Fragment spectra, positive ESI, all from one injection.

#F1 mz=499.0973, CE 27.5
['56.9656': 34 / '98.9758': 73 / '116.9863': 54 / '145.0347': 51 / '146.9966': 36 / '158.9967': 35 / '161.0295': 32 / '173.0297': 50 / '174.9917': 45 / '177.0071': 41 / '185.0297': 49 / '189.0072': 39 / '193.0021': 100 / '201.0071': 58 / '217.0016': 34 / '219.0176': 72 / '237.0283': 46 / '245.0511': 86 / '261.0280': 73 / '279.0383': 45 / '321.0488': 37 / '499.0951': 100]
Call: Precursor loses C12H20O10 to 174.9917.

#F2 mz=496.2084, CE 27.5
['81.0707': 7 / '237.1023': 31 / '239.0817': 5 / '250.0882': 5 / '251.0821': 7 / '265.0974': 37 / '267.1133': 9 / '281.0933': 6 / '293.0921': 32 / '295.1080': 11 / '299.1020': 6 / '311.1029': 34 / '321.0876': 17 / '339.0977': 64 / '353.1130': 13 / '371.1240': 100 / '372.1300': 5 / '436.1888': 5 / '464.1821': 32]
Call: Formula candidates: C26H30N3O7+, score 0.28. Precursor loses CH4O to 464.1821. Fragments with one fitting formula: 81.0707 C6H9+.

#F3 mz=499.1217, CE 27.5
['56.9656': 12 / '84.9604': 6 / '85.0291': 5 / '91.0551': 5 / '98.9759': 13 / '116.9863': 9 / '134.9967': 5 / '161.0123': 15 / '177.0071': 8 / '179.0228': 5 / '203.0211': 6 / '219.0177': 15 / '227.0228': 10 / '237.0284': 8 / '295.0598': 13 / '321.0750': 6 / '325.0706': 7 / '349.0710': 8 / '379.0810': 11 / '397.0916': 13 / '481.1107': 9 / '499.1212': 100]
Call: Fragments with one fitting formula: 91.0551 C7H7+, 85.0291 C4H5O2+.

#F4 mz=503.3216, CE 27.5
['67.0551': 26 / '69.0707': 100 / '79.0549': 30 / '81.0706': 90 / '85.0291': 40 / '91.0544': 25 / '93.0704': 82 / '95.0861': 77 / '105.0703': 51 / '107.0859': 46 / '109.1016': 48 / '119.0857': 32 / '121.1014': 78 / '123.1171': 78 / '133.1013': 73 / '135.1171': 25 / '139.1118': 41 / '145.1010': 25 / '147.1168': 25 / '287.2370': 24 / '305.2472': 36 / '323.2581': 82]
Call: Formula candidates: C26H47O9+, score 0.77. The first would be C26H46O9 as [M+H]+. Under C26H47O9+: peaks explained: 323.2581 C20H35O3+, 305.2472 C20H33O2+, 147.1168 C11H15+, 145.1010 C11H13+, 139.1118 C9H15O+, 135.1171 C10H15+, 133.1013 C10H13+, 123.1171 C9H15+, 121.1014 C9H13+, 119.0857 C9H11+, 109.1016 C8H13+, 107.0859 C8H11+, 105.0703 C8H9+, 95.0861 C7H11+, 93.0704 C7H9+, 91.0544 C7H7+, 85.0291 C4H5O2+, 81.0706 C6H9+, 79.0549 C6H7+, 69.0707 C5H9+, 67.0551 C5H7+. Precursor loses C6H12O6 to 323.2581.

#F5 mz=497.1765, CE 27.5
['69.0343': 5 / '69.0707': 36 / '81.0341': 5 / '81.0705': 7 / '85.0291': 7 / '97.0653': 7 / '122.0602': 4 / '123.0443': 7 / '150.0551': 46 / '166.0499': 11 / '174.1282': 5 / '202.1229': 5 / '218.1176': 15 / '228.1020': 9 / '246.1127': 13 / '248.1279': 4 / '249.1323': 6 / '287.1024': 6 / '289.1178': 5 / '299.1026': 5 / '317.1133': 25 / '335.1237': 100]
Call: Tentative composition C22H29N2O11+.
Peak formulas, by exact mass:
- 335.1237 C16H19N2O6+ (C6H10O5 lost)
- 317.1133 C16H17N2O5+ (C6H12O6 lost)
- 299.1026 C16H15N2O4+ (C6H14O7 lost)
- 289.1178 C15H17N2O4+
- 287.1024 C15H15N2O4+
- 248.1279 C14H18NO3+
- 246.1127 C14H16NO3+
- 228.1020 C14H14NO2+
- 218.1176 C13H16NO2+
- 202.1229 C13H16NO+
- 174.1282 C12H16N+
- 166.0499 C8H8NO3+
- 150.0551 C8H8NO2+
- 123.0443 C7H7O2+
- 122.0602 C7H8NO+
- 97.0653 C6H9O+
- 85.0291 C4H5O2+
- 81.0705 C6H9+
- 81.0341 C5H5O+
- 69.0707 C5H9+
- 69.0343 C4H5O+

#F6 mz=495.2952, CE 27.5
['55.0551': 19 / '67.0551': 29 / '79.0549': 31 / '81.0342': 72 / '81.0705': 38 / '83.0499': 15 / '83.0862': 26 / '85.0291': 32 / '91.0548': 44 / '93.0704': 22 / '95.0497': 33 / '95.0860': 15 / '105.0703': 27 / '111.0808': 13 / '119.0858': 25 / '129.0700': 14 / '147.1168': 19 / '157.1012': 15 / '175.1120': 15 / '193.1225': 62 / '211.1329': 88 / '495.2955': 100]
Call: Tentative composition C27H43O8+.
Peak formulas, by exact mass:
- 495.2955 precursor
- 211.1329 C12H19O3+
- 193.1225 C12H17O2+
- 175.1120 C12H15O+
- 157.1012 C12H13+
- 147.1168 C11H15+
- 129.0700 C10H9+
- 119.0858 C9H11+
- 111.0808 C7H11O+
- 105.0703 C8H9+
- 95.0860 C7H11+
- 95.0497 C6H7O+
- 93.0704 C7H9+
- 91.0548 C7H7+
- 85.0291 C4H5O2+
- 83.0862 C6H11+
- 83.0499 C5H7O+
- 81.0705 C6H9+
- 81.0342 C5H5O+
- 79.0549 C6H7+
- 67.0551 C5H7+
- 55.0551 C4H7+

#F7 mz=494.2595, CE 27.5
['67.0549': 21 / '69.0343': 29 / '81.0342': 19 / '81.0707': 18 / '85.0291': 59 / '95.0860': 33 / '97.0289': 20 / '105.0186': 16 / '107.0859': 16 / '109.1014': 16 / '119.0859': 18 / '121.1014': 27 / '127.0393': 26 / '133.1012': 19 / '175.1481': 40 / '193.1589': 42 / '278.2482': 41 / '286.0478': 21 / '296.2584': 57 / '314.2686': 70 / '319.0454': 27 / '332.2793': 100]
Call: Tentative composition C22H40NO11+.
Peak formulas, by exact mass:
- 332.2793 C18H38NO4+ (C4H2O7 lost)
- 314.2686 C18H36NO3+ (C4H4O8 lost)
- 296.2584 C18H34NO2+ (C4H6O9 lost)
- 278.2482 C18H32NO+
- 193.1589 C13H21O+
- 175.1481 C13H19+
- 133.1012 C10H13+
- 127.0393 C6H7O3+
- 121.1014 C9H13+
- 119.0859 C9H11+
- 109.1014 C8H13+
- 107.0859 C8H11+
- 105.0186 C3H5O4+
- 97.0289 C5H5O2+
- 95.0860 C7H11+
- 85.0291 C4H5O2+
- 81.0707 C6H9+
- 81.0342 C5H5O+
- 69.0343 C4H5O+
- 67.0549 C5H7+

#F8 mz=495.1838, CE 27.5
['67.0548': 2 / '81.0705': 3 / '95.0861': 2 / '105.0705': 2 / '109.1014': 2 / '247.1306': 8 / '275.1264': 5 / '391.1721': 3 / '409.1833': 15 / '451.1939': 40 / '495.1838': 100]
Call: C22H32NaO11+; most likely C22H32O11 as [M+Na]+. No structure assigned.
Peak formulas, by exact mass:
- 495.1838 precursor
- 451.1939 C21H32NaO9+ (CO2 lost)
- 409.1833 C19H30NaO8+ (C3H2O3 lost)
- 391.1721 C19H28NaO7+ (C3H4O4 lost)
- 275.1264 C14H20NaO4+
- 247.1306 C13H20NaO3+
- 109.1014 C8H13+
- 105.0705 C8H9+
- 95.0861 C7H11+
- 81.0705 C6H9+
- 67.0548 C5H7+

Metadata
Species named by the depositors: Causonis japonica
MS platform: Q Exactive
Dataset: Reference metabolome of Causonis japonica, several tissues, redundant spectra removed
